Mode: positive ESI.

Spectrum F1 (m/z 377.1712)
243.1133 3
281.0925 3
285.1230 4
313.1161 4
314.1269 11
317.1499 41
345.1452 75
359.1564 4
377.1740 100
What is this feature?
Losses from the precursor: CH4O to 345.1452, C2H4O2 to 317.1499. Formula candidates: C19H25N2O6+ 0.63. If right, neutral C19H24N2O6, [M+H]+. Assuming C19H25N2O6+: fragment formulas: 345.1452 C18H21N2O5+, 317.1499 C17H21N2O4+, 285.1230 C16H17N2O3+, 281.0925 C16H13N2O3+. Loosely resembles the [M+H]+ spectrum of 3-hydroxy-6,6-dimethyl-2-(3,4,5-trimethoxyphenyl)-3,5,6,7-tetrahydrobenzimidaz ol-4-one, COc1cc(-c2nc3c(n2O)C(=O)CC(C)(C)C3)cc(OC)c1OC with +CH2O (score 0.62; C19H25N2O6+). Eluted at 4.1 min.

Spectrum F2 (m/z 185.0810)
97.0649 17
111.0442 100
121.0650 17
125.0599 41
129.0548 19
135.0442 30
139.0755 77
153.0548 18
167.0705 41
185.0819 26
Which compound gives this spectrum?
Losses from the precursor: H2O to 167.0705, CH4O to 153.0548, CH2O2 to 139.0755, C2H4O2 to 125.0599. The ion is C9H13O4+. This scan alone may not settle the call. Estimated probability 0.97. Eluted at 3.8 min.

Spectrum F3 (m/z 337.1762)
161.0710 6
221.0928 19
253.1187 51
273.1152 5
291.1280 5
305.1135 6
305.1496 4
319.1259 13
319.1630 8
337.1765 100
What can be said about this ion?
Ion formula probably C17H25N2O5+. This spectrum alone may not be enough to confirm it. Estimated probability 0.79. Eluted at 3.9 min.

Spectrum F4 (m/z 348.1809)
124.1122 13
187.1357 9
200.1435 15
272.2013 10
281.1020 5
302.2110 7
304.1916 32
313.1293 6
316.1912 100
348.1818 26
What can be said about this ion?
Losses from the precursor: CO2 to 304.1916. Ion formula probably C19H26NO5+. This ion alone may not settle the call. Eluted at 4.9 min.

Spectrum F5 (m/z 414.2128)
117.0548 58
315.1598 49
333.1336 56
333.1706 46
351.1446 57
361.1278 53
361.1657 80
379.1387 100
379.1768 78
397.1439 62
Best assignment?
Losses from the precursor: H2O + NH3 to 379.1768. Fragments: 379.1768 C20H27O7+, 361.1657 C20H25O6+, 351.1446 C18H23O7+, 117.0548 C5H9O3+. C20H32NO8+; most likely C20H28O8 as [M+NH4]+. No structure assigned. Estimated probability 0.96. Eluted at 5.3 min.

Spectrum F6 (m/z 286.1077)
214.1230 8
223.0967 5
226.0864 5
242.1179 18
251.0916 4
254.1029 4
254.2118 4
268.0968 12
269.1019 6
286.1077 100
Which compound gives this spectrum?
Losses from the precursor: H2O to 268.0968, CO2 to 242.1179, C2H4O2 to 226.0864. Assigned ions: 268.0968 C16H14NO3+, 242.1179 C15H16NO2+. C16H16NO4+; most likely C16H15NO4 as [M+H]+. No structure assigned. Estimated probability 0.88. Eluted at 4.0 min.
Structure candidates for C16H15NO4 [M+H]+, most likely first: Coumarin 343, O=C(O)c1cc2cc3c4c(c2oc1=O)CCCN4CCC3: 0.50 | COc1ccc(-c2cc(=O)c(C(=O)O)cn2C2CC2)cc1: 0.09 | not listed: 0.41

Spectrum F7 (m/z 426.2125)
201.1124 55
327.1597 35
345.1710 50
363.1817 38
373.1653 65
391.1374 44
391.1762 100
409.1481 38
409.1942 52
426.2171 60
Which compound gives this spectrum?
Losses from the precursor: H2O + NH3 to 391.1762. Formula candidates: C21H32NO8+ 0.58. Eluted at 5.8 min.

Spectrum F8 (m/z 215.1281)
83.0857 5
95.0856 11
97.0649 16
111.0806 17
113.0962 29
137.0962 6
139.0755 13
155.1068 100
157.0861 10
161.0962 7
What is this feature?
Losses from the precursor: C2H4O2 to 155.1068. Peaks explained: 155.1068 C9H15O2+, 139.0755 C8H11O2+, 113.0962 C7H13O+, 111.0806 C7H11O+, 97.0649 C6H9O+, 95.0856 C7H11+. Tentatively 8,10-dioxoundecanoic acid, CC(=O)CC(=O)CCCCCCC(=O)O (C11H18O4, [M+H]+). Estimated probability 0.60. Eluted at 4.9 min.
Structure candidates for C11H18O4 [M+H]+, most likely first: 8,10-dioxoundecanoic acid, CC(=O)CC(=O)CCCCCCC(=O)O: 0.60 | 6,8-dioxononyl acetate, CC(=O)CC(=O)CCCCCOC(C)=O: 0.03 | not listed: 0.37

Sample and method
Source given for the study: environmental samples
Acquired on: Q Exactive
Sample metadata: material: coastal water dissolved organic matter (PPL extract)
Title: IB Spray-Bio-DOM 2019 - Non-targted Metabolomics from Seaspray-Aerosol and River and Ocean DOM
